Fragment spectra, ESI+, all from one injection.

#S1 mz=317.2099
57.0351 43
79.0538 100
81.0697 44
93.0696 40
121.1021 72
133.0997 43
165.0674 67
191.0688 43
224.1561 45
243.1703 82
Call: Ion formula C20H29O3+; adduct and structure open. Observed at 14.4 min.

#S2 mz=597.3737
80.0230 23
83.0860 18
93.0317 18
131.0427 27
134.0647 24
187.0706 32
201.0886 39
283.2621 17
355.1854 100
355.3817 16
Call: Small ions: 83.0860 C6H11+. Observed at 14.3 min.

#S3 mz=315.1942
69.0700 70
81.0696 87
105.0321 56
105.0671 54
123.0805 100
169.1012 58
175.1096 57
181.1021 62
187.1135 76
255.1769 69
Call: Ion formula C20H27O3+; adduct and structure open. Observed at 14.5 min.

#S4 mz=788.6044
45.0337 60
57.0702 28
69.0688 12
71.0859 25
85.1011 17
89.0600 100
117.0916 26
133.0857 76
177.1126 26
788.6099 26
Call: Tentatively CCCCCCCCCCCCCCCCOCCOCCOCCOCCOCCOCCOCCOCCOCCOCCOCCOCCO or a related isomer (C40H82O13, [M+NH4]+). Estimated probability 0.52. Observed at 14.5 min.
Peak assignments: 788.6099 = C40H86NO13+ precursor; 177.1126 = C8H17O4+; 133.0857 = C6H13O3+; 117.0916 = C6H13O2+; 89.0600 = C4H9O2+; 85.1011 = C6H13+; 71.0859 = C5H11+; 57.0702 = C4H9+; 45.0337 = C2H5O+
Structure candidates for C40H82O13 [M+NH4]+, most likely first: CCCCCCCCCCCCCCCCOCCOCCOCCOCCOCCOCCOCCOCCOCCOCCOCCOCCO, p=0.27; something else, p=0.73

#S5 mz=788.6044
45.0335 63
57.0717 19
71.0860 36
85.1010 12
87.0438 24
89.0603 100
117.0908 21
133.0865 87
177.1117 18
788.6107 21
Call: Tentatively CCCCCCCCCCCCCCCCOCCOCCOCCOCCOCCOCCOCCOCCOCCOCCOCCOCCO or a related isomer (C40H82O13, [M+NH4]+). Class: Organooxygen compounds. Estimated probability 0.52. Observed at 14.5 min.
Peak assignments: 788.6107 = C40H86NO13+ precursor; 177.1117 = C8H17O4+; 133.0865 = C6H13O3+; 117.0908 = C6H13O2+; 89.0603 = C4H9O2+; 87.0438 = C4H7O2+; 85.1010 = C6H13+; 71.0860 = C5H11+; 45.0335 = C2H5O+
Structure candidates for C40H82O13 [M+NH4]+, most likely first: CCCCCCCCCCCCCCCCOCCOCCOCCOCCOCCOCCOCCOCCOCCOCCOCCOCCO, p=0.27; something else, p=0.73

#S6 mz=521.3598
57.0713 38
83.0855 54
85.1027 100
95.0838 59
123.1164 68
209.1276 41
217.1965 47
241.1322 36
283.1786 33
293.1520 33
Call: Small ions: 123.1164 C9H15+, 83.0855 C6H11+. Observed at 14.2 min.

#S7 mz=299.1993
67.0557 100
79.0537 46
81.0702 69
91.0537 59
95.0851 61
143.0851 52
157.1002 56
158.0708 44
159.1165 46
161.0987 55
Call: Ion formula C20H27O2+; adduct and structure open. Observed at 14.3 min.

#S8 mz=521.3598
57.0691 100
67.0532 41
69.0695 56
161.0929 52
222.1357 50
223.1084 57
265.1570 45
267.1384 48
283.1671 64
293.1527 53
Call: Small ions: 69.0695 C5H9+. Observed at 14.2 min.

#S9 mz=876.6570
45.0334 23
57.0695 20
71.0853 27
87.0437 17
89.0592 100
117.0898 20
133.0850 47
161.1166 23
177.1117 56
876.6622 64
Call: Tentatively CCCCCCCCCCCCCCCCOCCOCCOCCOCCOCCOCCOCCOCCOCCOCCOCCOCCOCCOCCO or a related isomer (C44H90O15, [M+NH4]+). Class: Organooxygen compounds. Estimated probability 0.52. Observed at 14.3 min.
Peak assignments: 876.6622 = C44H94NO15+ precursor; 177.1117 = C8H17O4+; 161.1166 = C8H17O3+; 133.0850 = C6H13O3+; 89.0592 = C4H9O2+; 87.0437 = C4H7O2+; 71.0853 = C5H11+; 57.0695 = C4H9+; 45.0334 = C2H5O+
Structure candidates for C44H90O15 [M+NH4]+, most likely first: CCCCCCCCCCCCCCCCOCCOCCOCCOCCOCCOCCOCCOCCOCCOCCOCCOCCOCCOCCO, p=0.27; something else, p=0.73

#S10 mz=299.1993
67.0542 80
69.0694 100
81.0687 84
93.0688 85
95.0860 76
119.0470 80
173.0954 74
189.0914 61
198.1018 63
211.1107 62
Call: Ion formula C20H27O2+; adduct and structure open. Observed at 14.4 min.

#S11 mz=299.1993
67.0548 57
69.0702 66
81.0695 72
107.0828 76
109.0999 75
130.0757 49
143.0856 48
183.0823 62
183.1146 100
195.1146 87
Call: Ion formula C20H27O2+; adduct and structure open. Observed at 14.4 min.

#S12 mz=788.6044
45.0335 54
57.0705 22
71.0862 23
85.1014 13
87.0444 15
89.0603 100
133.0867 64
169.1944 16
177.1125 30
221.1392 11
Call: Tentatively CCCCCCCCCCCCCCCCOCCOCCOCCOCCOCCOCCOCCOCCOCCOCCOCCOCCO or a related isomer (C40H82O13, [M+NH4]+). Class: Organooxygen compounds. Estimated probability 0.52. Observed at 14.4 min.
Peak assignments: 221.1392 = C10H21O5+; 177.1125 = C8H17O4+; 169.1944 = C12H25+; 133.0867 = C6H13O3+; 89.0603 = C4H9O2+; 87.0444 = C4H7O2+; 85.1014 = C6H13+; 71.0862 = C5H11+; 57.0705 = C4H9+; 45.0335 = C2H5O+
Structure candidates for C40H82O13 [M+NH4]+, most likely first: CCCCCCCCCCCCCCCCOCCOCCOCCOCCOCCOCCOCCOCCOCCOCCOCCOCCO, p=0.27; something else, p=0.73

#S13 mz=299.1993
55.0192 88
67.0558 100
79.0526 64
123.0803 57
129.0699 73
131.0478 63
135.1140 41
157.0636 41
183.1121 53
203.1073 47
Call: Best ion formula, uncertain: C20H27O2+. Observed at 14.4 min.

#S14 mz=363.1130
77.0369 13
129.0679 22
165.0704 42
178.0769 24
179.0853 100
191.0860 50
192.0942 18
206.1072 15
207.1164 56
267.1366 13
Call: Best ion formula, uncertain: C23H20ClO2+. Estimated probability 0.55. Observed at 14.4 min.
Peak assignments: 207.1164 = C16H15+; 192.0942 = C15H12+•; 191.0860 = C15H11+; 179.0853 = C14H11+; 178.0769 = C14H10+•; 165.0704 = C13H9+

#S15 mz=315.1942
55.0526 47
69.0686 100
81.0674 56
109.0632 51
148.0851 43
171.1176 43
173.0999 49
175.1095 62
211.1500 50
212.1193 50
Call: Best ion formula, uncertain: C20H27O3+. Some main peaks are unassigned, so the spectrum may be mixed. Observed at 14.5 min.

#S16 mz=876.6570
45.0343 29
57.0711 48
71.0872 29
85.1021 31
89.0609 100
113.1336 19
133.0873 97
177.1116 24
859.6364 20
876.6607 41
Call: Best ion formula, uncertain: C44H94NO15+. Observed at 14.3 min.

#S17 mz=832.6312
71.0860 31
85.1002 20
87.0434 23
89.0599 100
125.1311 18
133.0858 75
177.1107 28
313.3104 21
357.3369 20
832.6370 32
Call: Likely formula C42H86O14 ([M+NH4]+, ion C42H90NO14+). Class: Organooxygen compounds. Estimated probability 0.90. Observed at 14.4 min.
Peak assignments: 832.6370 = C42H90NO14+ precursor; 357.3369 = C22H45O3+; 313.3104 = C20H41O2+; 133.0858 = C6H13O3+; 89.0599 = C4H9O2+; 87.0434 = C4H7O2+; 71.0860 = C5H11+
Structure candidates for C42H86O14 [M+NH4]+, most likely first: CCCCCCCCCCCCCCCCOCCOCCOCCOCCOCCOCCOCCOCCOCCOCCOCCOCCOCCO, p=0.30; something else, p=0.70

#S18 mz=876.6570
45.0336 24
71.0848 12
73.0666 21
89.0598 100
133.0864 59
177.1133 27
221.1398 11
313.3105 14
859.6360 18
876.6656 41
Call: Tentatively CCCCCCCCCCCCCCCCOCCOCCOCCOCCOCCOCCOCCOCCOCCOCCOCCOCCOCCOCCO or a related isomer (C44H90O15, [M+NH4]+). Class: Organooxygen compounds. Estimated probability 0.52. Observed at 14.3 min.
Peak assignments: 876.6656 = C44H94NO15+ precursor; 859.6360 = C44H91O15+ loss of NH3; 313.3105 = C20H41O2+; 133.0864 = C6H13O3+; 89.0598 = C4H9O2+; 71.0848 = C5H11+; 45.0336 = C2H5O+
Structure candidates for C44H90O15 [M+NH4]+, most likely first: CCCCCCCCCCCCCCCCOCCOCCOCCOCCOCCOCCOCCOCCOCCOCCOCCOCCOCCOCCO, p=0.27; something else, p=0.73

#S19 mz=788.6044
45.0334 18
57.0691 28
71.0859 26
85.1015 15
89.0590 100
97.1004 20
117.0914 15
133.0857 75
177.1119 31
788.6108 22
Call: Tentatively CCCCCCCCCCCCCCCCOCCOCCOCCOCCOCCOCCOCCOCCOCCOCCOCCOCCO or a related isomer (C40H82O13, [M+NH4]+). Class: Organooxygen compounds. Estimated probability 0.51. Observed at 14.5 min.
Peak assignments: 788.6108 = C40H86NO13+ precursor; 177.1119 = C8H17O4+; 133.0857 = C6H13O3+; 117.0914 = C6H13O2+; 97.1004 = C7H13+; 89.0590 = C4H9O2+; 85.1015 = C6H13+; 71.0859 = C5H11+; 57.0691 = C4H9+; 45.0334 = C2H5O+
Structure candidates for C40H82O13 [M+NH4]+, most likely first: CCCCCCCCCCCCCCCCOCCOCCOCCOCCOCCOCCOCCOCCOCCOCCOCCOCCO, p=0.38; CCCCCCCCC(CCCCCC)COCCOCCOCCOCCOCCOCCOCCOCCOCCOCCOCCOCCO, p=0.05; CCCCCCCCCCCCC(CC)COCCOCCOCCOCCOCCOCCOCCOCCOCCOCCOCCOCCO, p=0.04; something else, p=0.53

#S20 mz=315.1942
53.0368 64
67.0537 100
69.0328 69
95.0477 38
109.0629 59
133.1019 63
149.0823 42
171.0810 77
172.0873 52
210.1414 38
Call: Ion formula C20H27O3+; adduct and structure open. Observed at 14.3 min.

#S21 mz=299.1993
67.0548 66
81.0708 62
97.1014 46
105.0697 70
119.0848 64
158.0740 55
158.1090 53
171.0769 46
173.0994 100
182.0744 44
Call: Ion formula C20H27O2+; adduct and structure open. Estimated probability 0.94. Observed at 14.3 min.
Peak assignments: 158.1090 = C12H14+•; 119.0848 = C9H11+; 105.0697 = C8H9+; 97.1014 = C7H13+; 81.0708 = C6H9+; 67.0548 = C5H7+

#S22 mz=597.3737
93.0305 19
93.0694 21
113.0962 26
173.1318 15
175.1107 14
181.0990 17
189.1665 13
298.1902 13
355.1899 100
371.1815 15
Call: Small ions: 173.1318 C13H17+, 113.0962 C7H13O+, 93.0694 C7H9+. Observed at 14.3 min.

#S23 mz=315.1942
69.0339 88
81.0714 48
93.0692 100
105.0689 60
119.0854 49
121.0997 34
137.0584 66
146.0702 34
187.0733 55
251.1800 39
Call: Ion formula C20H27O3+; adduct and structure open. Observed at 14.5 min.

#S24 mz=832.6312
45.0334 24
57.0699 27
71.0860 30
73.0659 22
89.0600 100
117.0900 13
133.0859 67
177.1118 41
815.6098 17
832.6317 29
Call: Tentatively CCCCCCCCCCCCCCCCOCCOCCOCCOCCOCCOCCOCCOCCOCCOCCOCCOCCOCCO or a related isomer (C42H86O14, [M+NH4]+). This scan alone may not settle the call. Estimated probability 0.62. Observed at 14.4 min.
Peak assignments: 832.6317 = C42H90NO14+ precursor; 815.6098 = C42H87O14+ loss of NH3; 177.1118 = C8H17O4+; 133.0859 = C6H13O3+; 89.0600 = C4H9O2+; 71.0860 = C5H11+; 57.0699 = C4H9+; 45.0334 = C2H5O+
Structure candidates for C42H86O14 [M+NH4]+, most likely first: CCCCCCCCCCCCCCCCOCCOCCOCCOCCOCCOCCOCCOCCOCCOCCOCCOCCOCCO, p=0.62; something else, p=0.38

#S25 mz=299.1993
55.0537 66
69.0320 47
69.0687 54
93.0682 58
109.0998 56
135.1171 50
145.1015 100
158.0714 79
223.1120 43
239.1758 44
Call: Ion formula C20H27O2+; adduct and structure open. Observed at 14.3 min.

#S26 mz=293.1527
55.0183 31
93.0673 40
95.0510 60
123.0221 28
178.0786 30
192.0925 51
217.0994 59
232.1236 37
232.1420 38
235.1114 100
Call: Best ion formula, uncertain: C20H21O2+. Observed at 14.2 min.

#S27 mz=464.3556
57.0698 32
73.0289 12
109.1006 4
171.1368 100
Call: Ion formula C24H50NO7+; adduct and structure open. Observed at 14.4 min.

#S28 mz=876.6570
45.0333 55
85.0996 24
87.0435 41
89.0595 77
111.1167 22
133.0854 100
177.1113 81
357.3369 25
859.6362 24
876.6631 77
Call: Tentatively CCCCCCCCCCCCCCCCOCCOCCOCCOCCOCCOCCOCCOCCOCCOCCOCCOCCOCCOCCO or a related isomer (C44H90O15, [M+NH4]+). Class: Organooxygen compounds. Estimated probability 0.51. Observed at 14.3 min.
Peak assignments: 876.6631 = C44H94NO15+ precursor; 859.6362 = C44H91O15+ loss of NH3; 357.3369 = C22H45O3+; 177.1113 = C8H17O4+; 133.0854 = C6H13O3+; 111.1167 = C8H15+; 89.0595 = C4H9O2+; 87.0435 = C4H7O2+; 45.0333 = C2H5O+
Structure candidates for C44H90O15 [M+NH4]+, most likely first: CCCCCCCCCCCCCCCCOCCOCCOCCOCCOCCOCCOCCOCCOCCOCCOCCOCCOCCOCCO, p=0.27; something else, p=0.73

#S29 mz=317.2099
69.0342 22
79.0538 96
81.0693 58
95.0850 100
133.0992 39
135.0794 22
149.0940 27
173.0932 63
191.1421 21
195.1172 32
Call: Likely formula C20H28O3 ([M+H]+, ion C20H29O3+). Estimated probability 0.75. Observed at 14.2 min.
Peak assignments: 95.0850 = C7H11+; 81.0693 = C6H9+; 79.0538 = C6H7+; 69.0342 = C4H5O+

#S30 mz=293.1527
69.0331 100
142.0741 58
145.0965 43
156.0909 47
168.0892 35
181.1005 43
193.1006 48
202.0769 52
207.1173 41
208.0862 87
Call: Best ion formula, uncertain: C20H21O2+. Observed at 14.2 min.

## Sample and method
Organism: Sandwithia guyanensis
Instrument: 6520 Quadrupole Time-of-Flight LC/MS
Preparation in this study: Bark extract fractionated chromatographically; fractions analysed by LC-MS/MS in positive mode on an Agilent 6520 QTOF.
This injection: material: bark; fraction: F14
Data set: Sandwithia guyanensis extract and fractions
